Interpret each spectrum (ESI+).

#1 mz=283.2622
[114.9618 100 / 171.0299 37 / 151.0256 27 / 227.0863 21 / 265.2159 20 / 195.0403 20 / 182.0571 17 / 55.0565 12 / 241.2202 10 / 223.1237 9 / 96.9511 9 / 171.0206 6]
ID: Ion formula probably C18H35O2+. A better scan would help confirm this. Much of the strong signal is not assigned to this ion. RT = 67 s

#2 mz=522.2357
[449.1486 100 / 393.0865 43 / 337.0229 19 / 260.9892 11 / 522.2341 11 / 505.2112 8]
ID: Formula candidates: C23H40NO10S+ 0.57; C23H42NO8P2+ 0.10. If right, neutral C23H36O10S, [M+NH4]+. Assuming C23H40NO10S+: peaks explained: 505.2112 C23H37O10S+, 449.1486 C19H29O10S+, 393.0865 C15H21O10S+, 337.0229 C11H13O10S+, 260.9892 C8H5O10+. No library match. RT = 56 s

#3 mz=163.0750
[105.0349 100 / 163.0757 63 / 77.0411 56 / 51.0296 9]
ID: Ion formula probably C10H11O2+. A better scan would help confirm this. RT = 57 s

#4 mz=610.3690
[610.3718 100 [C29H57NO10P+ precursor] / 184.0734 28 [C5H15NO4P+] / 355.0722 11 / 416.2079 10 / 415.2087 6 [C17H36O9P+] / 195.0428 2 [C6H12O5P+] / 506.2669 2 / 86.0964 2 [C5H12N+] / 416.2450 2 / 416.2795 2 [C18H43NO7P+] / 266.9957 1 / 592.2775 1 / 550.3410 1 / 489.0527 1]
ID: Ion formula probably C29H57NO10P+. RT = 66 s

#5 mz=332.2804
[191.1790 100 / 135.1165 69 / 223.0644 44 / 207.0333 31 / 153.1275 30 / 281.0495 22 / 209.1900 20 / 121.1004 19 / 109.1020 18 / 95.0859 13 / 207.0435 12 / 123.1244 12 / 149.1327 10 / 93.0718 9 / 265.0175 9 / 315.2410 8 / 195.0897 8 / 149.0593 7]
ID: Small ions: 121.1004 C9H13+, 109.1020 C8H13+, 95.0859 C7H11+. No confident formula. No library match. RT = 52 s

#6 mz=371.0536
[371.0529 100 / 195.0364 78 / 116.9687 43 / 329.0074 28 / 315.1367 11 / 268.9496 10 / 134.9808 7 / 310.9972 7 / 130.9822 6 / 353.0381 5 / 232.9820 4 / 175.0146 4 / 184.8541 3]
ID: Likely metal adduct ion. RT = 58 s

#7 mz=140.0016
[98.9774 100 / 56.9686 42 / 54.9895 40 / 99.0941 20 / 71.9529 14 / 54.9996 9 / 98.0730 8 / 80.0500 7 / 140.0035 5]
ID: Likely inorganic or metal-containing ion. RT = 64 s

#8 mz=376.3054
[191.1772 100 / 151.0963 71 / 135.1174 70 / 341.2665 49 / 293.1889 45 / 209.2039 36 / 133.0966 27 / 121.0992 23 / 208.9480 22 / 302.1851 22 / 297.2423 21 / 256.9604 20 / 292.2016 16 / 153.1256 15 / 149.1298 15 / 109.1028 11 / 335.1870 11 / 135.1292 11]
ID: Ion formula probably C20H42NO5+. RT = 52 s

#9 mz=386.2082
[369.1826 100 [C19H30O5P+] / 313.1202 79 [C15H22O5P+] / 257.0539 11 / 227.0472 10 [C10H12O4P+] / 386.2098 9 [C19H33NO5P+ precursor] / 83.0541 8 / 175.0156 5 [C6H8O4P+]]
ID: Ion formula probably C19H33NO5P+. RT = 53 s

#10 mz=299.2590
[281.2469 100 [C18H33O2+] / 186.9998 23 / 263.2348 21 / 299.2598 17 [C18H35O3+ precursor] / 245.2261 12 [C18H29+] / 239.0033 11 / 187.0134 9 / 239.1332 8 / 67.0643 8 / 69.0703 8 [C5H9+] / 123.1168 8 [C9H15+] / 149.1357 7 / 130.9377 7 / 109.1026 7 / 243.0573 7 / 221.1871 7 / 97.1025 7 / 183.1377 6 [C11H19O2+]]
ID: Likely formula C18H34O3 ([M+H]+, ion C18H35O3+). A better scan would help confirm this. RT = 60 s.
Possible structures (probability): 0.06 10-Oxooctadecanoic acid, CCCCCCCCC(=O)CCCCCCCCC(=O)O as [M+H]+ | 0.03 12-Oxooctadecanoic acid, CCCCCCC(=O)CCCCCCCCCCC(=O)O as [M+H]+ | 0.03 9,10-Dihydroxystearic acid, CCCCCCCCC(O)C(O)CCCCCCCC(=O)O as [M+H-H2O]+ | 0.88 other

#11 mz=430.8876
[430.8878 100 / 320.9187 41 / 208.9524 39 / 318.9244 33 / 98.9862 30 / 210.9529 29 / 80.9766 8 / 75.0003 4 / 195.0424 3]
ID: Likely inorganic or metal-containing ion. RT = 53 s

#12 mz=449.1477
[393.0856 100 [C15H23O8P2+] / 449.1505 92 [C19H31O8P2+ precursor] / 337.0222 44 [C11H15O8P2+] / 330.9402 15 / 98.9856 11 / 431.8919 10 / 255.0017 10 / 393.1173 10 / 261.0150 8 / 175.0139 6 / 151.0134 6 / 260.9934 6 [C5H11O8P2+]]
ID: Ion formula probably C19H31O8P2+. A better scan would help confirm this. RT = 55 s.
Possible structures for C19H30O8P2 [M+H]+ (probability): 0.32 CC(C)(C)c1ccc(OP2(=O)OCC3(COP(=O)(O)OC3)CO2)c(C(C)(C)C)c1 | 0.68 other

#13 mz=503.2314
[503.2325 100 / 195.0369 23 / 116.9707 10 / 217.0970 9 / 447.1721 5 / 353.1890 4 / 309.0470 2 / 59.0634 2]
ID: Losses from the precursor: C4H8 to 447.1721. Formula candidates: C29H37NaO4P+ 0.12. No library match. RT = 63 s

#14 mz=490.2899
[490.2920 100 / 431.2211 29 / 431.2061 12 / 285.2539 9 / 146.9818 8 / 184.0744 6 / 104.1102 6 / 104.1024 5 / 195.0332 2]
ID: The ion is C22H46NNaO7P+. RT = 65 s

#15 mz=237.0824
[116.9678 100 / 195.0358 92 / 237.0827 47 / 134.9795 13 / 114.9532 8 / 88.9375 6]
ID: Reads as calcium adduct ion (CaC8H21O3S+). RT = 64 s

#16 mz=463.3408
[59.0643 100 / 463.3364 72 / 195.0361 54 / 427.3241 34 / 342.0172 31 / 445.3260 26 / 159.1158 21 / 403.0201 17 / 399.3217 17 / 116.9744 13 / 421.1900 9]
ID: Ion formula probably C28H47O5+. A better scan would help confirm this. RT = 55 s

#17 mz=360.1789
[163.0752 100 [C10H11O2+] / 105.0346 22 / 343.1530 14 [C20H23O5+]]
ID: [M+NH4]+ of C20H22O5; a weak lead is Di(propylene glycol) dibenzoate, CC(COCC(C)OC(=O)c1ccccc1)OC(=O)c1ccccc1 or something close to it. RT = 58 s.
Possible structures for C20H22O5 [M+NH4]+ (probability): 0.40 Di(propylene glycol) dibenzoate, CC(COCC(C)OC(=O)c1ccccc1)OC(=O)c1ccccc1 | 0.08 3-(3-benzoyloxypropoxy)propyl benzoate, O=C(OCCCOCCCOC(=O)c1ccccc1)c1ccccc1 | 0.04 2-(2-benzoyloxypropoxy)propyl benzoate, CC(COC(=O)c1ccccc1)OCC(C)OC(=O)c1ccccc1 | 0.03 2-(1-benzoyloxypropan-2-yloxy)propyl benzoate, CC(COC(=O)c1ccccc1)OC(C)COC(=O)c1ccccc1 | 0.45 other

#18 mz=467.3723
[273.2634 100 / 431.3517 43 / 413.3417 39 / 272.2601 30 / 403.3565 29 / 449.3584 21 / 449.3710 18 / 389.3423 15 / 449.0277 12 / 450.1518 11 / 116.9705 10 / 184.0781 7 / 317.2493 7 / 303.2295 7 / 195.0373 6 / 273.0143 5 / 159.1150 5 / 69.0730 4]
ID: Ion formula probably C28H51O5+. A better scan would help confirm this. RT = 63 s

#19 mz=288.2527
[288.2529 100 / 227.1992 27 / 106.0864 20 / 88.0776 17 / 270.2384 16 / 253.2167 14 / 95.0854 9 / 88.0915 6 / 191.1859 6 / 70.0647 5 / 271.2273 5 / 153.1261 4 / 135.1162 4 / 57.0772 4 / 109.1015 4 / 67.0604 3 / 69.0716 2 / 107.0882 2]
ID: The ion is C16H34NO3+. A better scan would help confirm this. RT = 57 s

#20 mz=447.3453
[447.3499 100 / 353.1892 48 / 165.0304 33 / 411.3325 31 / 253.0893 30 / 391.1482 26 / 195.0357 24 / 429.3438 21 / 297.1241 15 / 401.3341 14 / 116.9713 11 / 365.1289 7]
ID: Ion formula probably C28H47O4+. This spectrum alone may not be enough to confirm it. RT = 55 s

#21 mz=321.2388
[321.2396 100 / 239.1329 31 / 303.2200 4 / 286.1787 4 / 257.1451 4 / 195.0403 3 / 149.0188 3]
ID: Ion formula probably C18H34NaO3+. This ion alone may not settle the call. RT = 57 s

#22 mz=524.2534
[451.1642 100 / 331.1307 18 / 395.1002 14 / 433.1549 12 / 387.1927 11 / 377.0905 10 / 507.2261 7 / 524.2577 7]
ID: No confident formula. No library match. RT = 53 s

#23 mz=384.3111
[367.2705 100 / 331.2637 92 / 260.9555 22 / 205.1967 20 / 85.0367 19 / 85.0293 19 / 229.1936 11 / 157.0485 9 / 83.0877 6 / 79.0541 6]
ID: Formula candidates: C22H42NO4+ 0.54. If right, neutral C22H41NO4, [M+H]+. Assuming C22H42NO4+: peaks explained: 331.2637 C22H35O2+, 85.0293 C4H5O2+, 79.0541 C6H7+. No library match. RT = 60 s

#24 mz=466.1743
[449.1478 100 [C19H31O8P2+] / 393.0894 77 / 337.0251 53 [C11H15O8P2+] / 466.1721 43 [C19H34NO8P2+ precursor] / 272.2587 33 [C16H34NO2+] / 406.1653 14 / 393.1108 11 [C15H25NO7P2+•] / 447.3510 10 / 83.0519 6 / 100.0781 5]
ID: Ion formula probably C19H34NO8P2+. This ion alone may not settle the call. RT = 55 s

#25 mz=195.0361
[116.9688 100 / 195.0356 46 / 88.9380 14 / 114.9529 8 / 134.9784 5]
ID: Likely inorganic or metal-containing ion. RT = 59 s

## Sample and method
Species named by the depositors: Homo sapiens/Rattus norvegicus
Method: QTOF positive mode
Project: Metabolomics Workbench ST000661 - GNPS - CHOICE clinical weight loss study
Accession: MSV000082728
